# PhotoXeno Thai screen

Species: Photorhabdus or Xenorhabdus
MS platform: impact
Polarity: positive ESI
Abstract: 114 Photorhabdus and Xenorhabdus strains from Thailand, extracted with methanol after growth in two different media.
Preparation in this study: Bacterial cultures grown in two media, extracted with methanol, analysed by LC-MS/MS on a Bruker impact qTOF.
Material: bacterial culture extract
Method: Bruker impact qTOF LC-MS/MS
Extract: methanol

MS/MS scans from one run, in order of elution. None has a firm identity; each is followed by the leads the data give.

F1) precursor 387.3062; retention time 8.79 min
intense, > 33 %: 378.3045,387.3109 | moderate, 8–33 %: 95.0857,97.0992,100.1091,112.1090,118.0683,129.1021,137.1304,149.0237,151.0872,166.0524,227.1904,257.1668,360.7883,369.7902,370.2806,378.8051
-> Neutral losses: NH3 to 370.2806. Fragments with one fitting formula: 97.0992 C7H13+, 95.0857 C7H11+. No confident formula. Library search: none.

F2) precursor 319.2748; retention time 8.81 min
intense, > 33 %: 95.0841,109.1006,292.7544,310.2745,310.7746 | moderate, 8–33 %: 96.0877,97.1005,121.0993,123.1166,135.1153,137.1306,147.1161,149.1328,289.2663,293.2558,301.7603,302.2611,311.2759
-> Fragments with one fitting formula: 149.1328 C11H17+, 123.1166 C9H15+, 97.1005 C7H13+. No confident formula. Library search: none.

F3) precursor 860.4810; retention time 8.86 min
intense, > 33 %: 120.0798 [C8H10N+],301.1547,413.2758,448.2229 | moderate, 8–33 %: 169.1333 [C9H17N2O+],197.1283 [C10H17N2O2+],217.1543 [C10H21N2O3+],296.1967,302.1579,414.2790,427.2326,449.2263,743.4097 | faint, ≤ 8 %: 183.1127 [C9H15N2O2+],218.1165 [C13H16NO2+],231.1130,420.2275,644.3429
-> [M+H]+ of C46H65N7O9; a weak lead is xentrivalpeptide A, CC(C)C(NC(=O)Cc1ccccc1)C(=O)NC1C(=O)NC(Cc2ccccc2)C(=O)N2CCCC2C(=O)NC(C(C)C)C(=O)NC(C(C)C)C(=O)NC(C(C)C)C(=O)OC1C or something close to it. Confidence 0.59.
Chance of each structure for C46H65N7O9 [M+H]+: xentrivalpeptide A, CC(C)C(NC(=O)Cc1ccccc1)C(=O)NC1C(=O)NC(Cc2ccccc2)C(=O)N2CCCC2C(=O)NC(C(C)C)C(=O)NC(C(C)C)C(=O)NC(C(C)C)C(=O)OC1C (14%); something else (86%)

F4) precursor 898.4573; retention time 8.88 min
intense, > 33 %: 898.4602 [C46H65N7NaO10+ (precursor)] | faint, ≤ 8 %: 120.0804 [C8H10N+],133.0856,169.1334 [C9H17N2O+],177.1119,197.1279,232.1324 [C14H18NO2+],301.1555,413.2774,442.2094,451.2531,598.3204,700.3322,753.3878,754.3954,799.3995,800.4021,896.4514
-> Likely formula C46H65N7O10 ([M+Na]+, ion C46H65N7NaO10+). This ion alone may not settle the call. Confidence 0.78.

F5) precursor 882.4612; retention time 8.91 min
intense, > 33 %: 882.4668 [C46H65N7NaO9+ (precursor)] | moderate, 8–33 %: 120.0794,133.0843,185.1279,190.1226 [C12H16NO+],213.1234,301.1551,302.1571,312.1913,420.2298,421.2332,448.2220,449.2251,642.3705,660.3787,661.3817,783.3996,877.4871
-> Likely formula C46H65N7O9 ([M+Na]+, ion C46H65N7NaO9+). This ion alone may not settle the call. Confidence 0.82.

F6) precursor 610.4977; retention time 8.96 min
intense, > 33 %: 102.0664,124.0802,133.0853,177.1124,610.5027 [C36H68NO6+ (precursor)] | moderate, 8–33 %: 99.0788 [C6H11O+],117.0900 [C6H13O2+],144.0763,146.0933,155.0997,166.0898,188.1020,221.1379 | faint, ≤ 8 %: 113.0589 [C6H9O2+],115.0749 [C6H11O2+],131.0698 [C6H11O3+],134.0878,199.1248
-> Likely formula C36H64O6 ([M+NH4]+, ion C36H68NO6+). This scan alone may not settle the call. Confidence 0.71.

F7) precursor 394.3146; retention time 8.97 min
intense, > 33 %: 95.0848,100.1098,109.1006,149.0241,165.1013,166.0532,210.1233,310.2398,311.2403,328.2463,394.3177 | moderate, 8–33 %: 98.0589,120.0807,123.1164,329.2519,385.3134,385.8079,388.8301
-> Fragments with one fitting formula: 100.1098 C6H14N+. No confident formula. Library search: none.

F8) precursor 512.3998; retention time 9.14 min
intense, > 33 %: 130.0857 [C6H12NO2+],147.1122 [C6H15N2O2+],512.4050 [C28H54N3O5+ (precursor)] | moderate, 8–33 %: 124.0789,129.1012,338.3035 [C21H40NO2+] | faint, ≤ 8 %: 95.0848,100.1092,102.0666 [C3H8N3O+],148.1150,177.1119,242.1854 [C12H24N3O2+],260.1985 [C17H26NO+],339.3119,340.3075,366.3009,434.3648 [C27H48NO3+ (loss of CH6N2O2)],495.3849
-> Likely formula C28H53N3O5 ([M+H]+, ion C28H54N3O5+). Confidence 0.80.

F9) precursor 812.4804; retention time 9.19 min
intense, > 33 %: 102.0662 [C3H8N3O+],124.0793,133.0851 | moderate, 8–33 %: 117.0907 [C6H13O2+],120.0787 [C8H10N+],144.0760 [C5H10N3O2+],146.0945 [C10H12N+],155.0980,166.0911,168.1062,177.1110,179.0980,190.1200,221.1379,372.2292,400.2250,625.3729,643.3808
-> Likely formula C42H65N7O9 ([M+H]+, ion C42H66N7O9+). This scan alone may not settle the call. Confidence 0.81.
Chance of each structure for C42H65N7O9 [M+H]+: Xentrivalpeptide D, CCCC(=O)NC(C(=O)NC1C(=O)NC(Cc2ccccc2)C(=O)N2CCCC2C(=O)NC(C(C)C)C(=O)NC(C(C)C)C(=O)NC(C(C)C)C(=O)OC1C)C(C)C (19%); something else (81%)

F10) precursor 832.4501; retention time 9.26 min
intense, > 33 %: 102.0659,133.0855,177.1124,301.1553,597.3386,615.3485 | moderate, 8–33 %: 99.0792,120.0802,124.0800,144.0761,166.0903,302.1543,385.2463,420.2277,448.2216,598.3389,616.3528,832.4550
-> No confident formula. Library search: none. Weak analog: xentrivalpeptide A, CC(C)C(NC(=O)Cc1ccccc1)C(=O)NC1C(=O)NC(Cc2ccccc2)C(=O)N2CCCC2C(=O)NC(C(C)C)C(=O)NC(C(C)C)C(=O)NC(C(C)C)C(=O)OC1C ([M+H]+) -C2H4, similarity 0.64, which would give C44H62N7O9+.

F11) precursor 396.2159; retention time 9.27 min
intense, > 33 %: 133.0310 [C5H9O2S+],150.0571 [C5H12NO2S+],165.1015 | moderate, 8–33 %: 95.0858 [C7H11+],100.1106 [C6H14N+],104.0512 [C4H10NS+],107.0841 [C8H11+],109.1001 [C8H13+],129.0706,129.1004,131.0843 [C10H11+],180.1127,193.0965,210.1259 [C15H16N+],257.2010,280.1686,300.1783 [C19H26NS+ (loss of C2H8O4)],385.3116
-> Likely formula C21H33NO4S ([M+H]+, ion C21H34NO4S+). This scan alone may not settle the call. Confidence 0.86.

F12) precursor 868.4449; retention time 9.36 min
intense, > 33 %: 868.4514 [C45H63N7NaO9+ (precursor)] | moderate, 8–33 %: 133.0855,177.1113 | faint, ≤ 8 %: 99.0795 [C6H11O+],102.0661 [C3H8N3O+],117.0900 [C6H13O2+],124.0797,131.0693 [C6H11O3+],144.0749,146.0926,155.0978,166.0892,168.1057,199.1238 [C13H15N2+],301.1545,442.2096,769.3864,866.4373
-> [M+Na]+ of C45H63N7O9; a weak lead is Xentrivalpeptide O, CCC1NC(=O)C(C(C)C)NC(=O)C2CCCN2C(=O)C(Cc2ccccc2)NC(=O)C(NC(=O)C(NC(=O)Cc2ccccc2)C(C)C)C(C)OC(=O)C(C(C)C)NC1=O or something close to it. This ion alone may not settle the call. Confidence 0.55.

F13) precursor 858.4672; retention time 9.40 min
intense, > 33 %: 301.1545,427.2920,432.1945,623.3577,641.3676,858.4729 [C46H64N7O9+ (precursor)] | moderate, 8–33 %: 104.0520,169.1330 [C9H17N2O+],183.1494 [C10H19N2O+],197.1284 [C10H17N2O2+],218.1176 [C13H16NO2+],310.2122,319.1644,356.1969,404.2000,450.2053,624.3588,642.3710
-> Tentative composition C46H64N7O9+. Confidence 0.58.

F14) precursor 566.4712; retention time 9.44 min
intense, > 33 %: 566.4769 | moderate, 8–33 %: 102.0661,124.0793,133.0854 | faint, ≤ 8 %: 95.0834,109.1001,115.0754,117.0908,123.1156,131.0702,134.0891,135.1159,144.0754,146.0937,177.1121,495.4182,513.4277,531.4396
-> No confident formula. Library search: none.

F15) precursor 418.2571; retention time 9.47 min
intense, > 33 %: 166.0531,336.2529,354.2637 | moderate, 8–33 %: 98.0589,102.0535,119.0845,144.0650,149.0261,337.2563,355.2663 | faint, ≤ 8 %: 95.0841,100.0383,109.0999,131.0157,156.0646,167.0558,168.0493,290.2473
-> Fragments with one fitting formula: 102.0535 C4H8NO2+. Ranked ion formulas (unconfirmed): C21H40NO5S+ (97% of fragment height). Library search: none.

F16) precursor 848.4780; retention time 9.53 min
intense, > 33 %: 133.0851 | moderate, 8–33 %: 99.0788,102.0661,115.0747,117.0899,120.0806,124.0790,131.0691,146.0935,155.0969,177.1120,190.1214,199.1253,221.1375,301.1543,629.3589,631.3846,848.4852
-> Tentative composition C45H64N7O9+. What was isolated is the M+2 isotope of that ion. Confidence 0.63.

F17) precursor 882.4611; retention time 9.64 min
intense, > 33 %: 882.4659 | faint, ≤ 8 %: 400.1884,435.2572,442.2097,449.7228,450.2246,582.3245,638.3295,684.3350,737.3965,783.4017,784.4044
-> [M+Na]+ of C46H65N7O9; a weak lead is xentrivalpeptide A, CC(C)C(NC(=O)Cc1ccccc1)C(=O)NC1C(=O)NC(Cc2ccccc2)C(=O)N2CCCC2C(=O)NC(C(C)C)C(=O)NC(C(C)C)C(=O)NC(C(C)C)C(=O)OC1C or something close to it. This ion alone may not settle the call. Confidence 0.53.

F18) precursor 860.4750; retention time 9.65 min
intense, > 33 %: 120.0798 [C8H10N+],169.1334 [C9H17N2O+],301.1546,420.2279,448.2225,625.3693,643.3796,644.3826,860.4844 [C46H66N7O9+ (precursor)] | moderate, 8–33 %: 190.1224 [C12H16NO+],197.1283 [C10H17N2O2+],218.1173 [C13H16NO2+],296.1966,319.1651,413.2756,466.2335,626.3730,761.4190 [C41H57N6O8+ (loss of C5H9NO)]
-> [M+H]+ of C46H65N7O9; a weak lead is xentrivalpeptide A, CC(C)C(NC(=O)Cc1ccccc1)C(=O)NC1C(=O)NC(Cc2ccccc2)C(=O)N2CCCC2C(=O)NC(C(C)C)C(=O)NC(C(C)C)C(=O)NC(C(C)C)C(=O)OC1C or something close to it. Confidence 0.60.
Chance of each structure for C46H65N7O9 [M+H]+: xentrivalpeptide A, CC(C)C(NC(=O)Cc1ccccc1)C(=O)NC1C(=O)NC(Cc2ccccc2)C(=O)N2CCCC2C(=O)NC(C(C)C)C(=O)NC(C(C)C)C(=O)NC(C(C)C)C(=O)OC1C (25%); something else (75%)

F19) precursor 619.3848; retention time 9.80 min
intense, > 33 %: 102.0664,124.0798,133.0852 [C6H13O3+] | moderate, 8–33 %: 115.0744 [C6H11O2+],117.0900 [C6H13O2+],143.1175,144.0762,146.0935,155.0987,166.0905,177.1123 [C8H17O4+],188.1026,196.1335,214.1443,232.1291,253.1541,267.1703 [C19H23O+],384.2496
-> Tentative composition C28H59O14+. Confidence 0.56.

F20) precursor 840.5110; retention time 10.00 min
intense, > 33 %: 133.0850,281.1855,625.3702,643.3798,644.3824 | moderate, 8–33 %: 102.0663 [C3H8N3O+],120.0802 [C8H10N+],124.0798,169.1333 [C9H17N2O+],177.1118,197.1286 [C10H17N2O2+],296.1966,400.2583,413.2767,428.2535,446.2643,626.3715,840.5170 [C44H70N7O9+ (precursor)]
-> [M+H]+ of C44H69N7O9; a weak lead is Xentrivalpeptide G, CCCCCC(=O)NC(C(=O)NC1C(=O)NC(Cc2ccccc2)C(=O)N2CCCC2C(=O)NC(C(C)C)C(=O)NC(C(C)C)C(=O)NC(C(C)C)C(=O)OC1C)C(C)C or something close to it. Likely class: Peptidomimetics. Confidence 0.52.
Chance of each structure for C44H69N7O9 [M+H]+: Xentrivalpeptide G, CCCCCC(=O)NC(C(=O)NC1C(=O)NC(Cc2ccccc2)C(=O)N2CCCC2C(=O)NC(C(C)C)C(=O)NC(C(C)C)C(=O)NC(C(C)C)C(=O)OC1C)C(C)C (26%); CC(C)C(NC(=O)CC(C)(C)C)C(=O)NC1C(=O)NC(Cc2ccccc2)C(=O)N2CCCC2C(=O)NC(C(C)C)C(=O)NC(C(C)C)C(=O)NC(C(C)C)C(=O)OC1C (11%); something else (63%)

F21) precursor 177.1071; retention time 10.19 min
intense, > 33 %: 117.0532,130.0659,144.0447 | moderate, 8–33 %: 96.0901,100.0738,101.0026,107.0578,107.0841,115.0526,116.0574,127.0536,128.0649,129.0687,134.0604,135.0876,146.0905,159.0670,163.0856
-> No confident formula. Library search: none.

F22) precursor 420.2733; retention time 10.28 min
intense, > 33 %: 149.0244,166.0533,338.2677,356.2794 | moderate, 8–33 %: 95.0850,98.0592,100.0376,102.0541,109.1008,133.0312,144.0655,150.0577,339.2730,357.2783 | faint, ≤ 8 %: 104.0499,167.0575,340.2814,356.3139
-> Fragments with one fitting formula: 102.0541 C4H8NO2+. Ranked ion formulas (unconfirmed): C21H42NO5S+ (95% of fragment height). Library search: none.

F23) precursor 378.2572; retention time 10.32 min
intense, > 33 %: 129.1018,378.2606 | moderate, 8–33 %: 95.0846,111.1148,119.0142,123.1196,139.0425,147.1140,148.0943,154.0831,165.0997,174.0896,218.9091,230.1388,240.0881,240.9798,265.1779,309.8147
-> Tentative composition C20H37NNaO4+. This ion alone may not settle the call.

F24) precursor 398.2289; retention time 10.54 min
intense, > 33 %: 283.2628 [C18H35O2+] | moderate, 8–33 %: 95.0834,96.0874,100.1097 [C6H14N+],104.0513 [C4H10NS+],107.0831,114.0924 [C6H12NO+],129.1052,175.0321,205.0009,238.1605,284.2704,341.1056,344.2047,395.3140,398.2315 [C19H37NNaO4S+ (precursor)] | faint, ≤ 8 %: 142.1194,263.1296 [C12H23O4S+]
-> Tentative composition C19H37NNaO4S+. This scan alone may not settle the call. Confidence 0.69.
Chance of each structure for C19H37NO4S [M+Na]+: 3-hydroxytetradecanoyl methionine, CCCCCCCCCCCC(O)CC(=O)NC(CCSC)C(=O)O (in silico) (13%); something else (87%)

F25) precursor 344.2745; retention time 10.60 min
intense, > 33 %: 118.0857 [C5H12NO2+] | moderate, 8–33 %: 97.1008 [C7H13+],116.0700 [C5H10NO2+],121.0994 [C9H13+] | faint, ≤ 8 %: 97.0630 [C6H9O+],102.0663,102.9472,105.0323 [C7H5O+],111.1224,119.0892,120.0793 [C8H10N+],121.1283,127.1118 [C8H15O+],131.0861 [C10H11+],134.9566,148.1071,259.1482,329.1660
-> Tentative composition C19H38NO4+. Confidence 0.58.
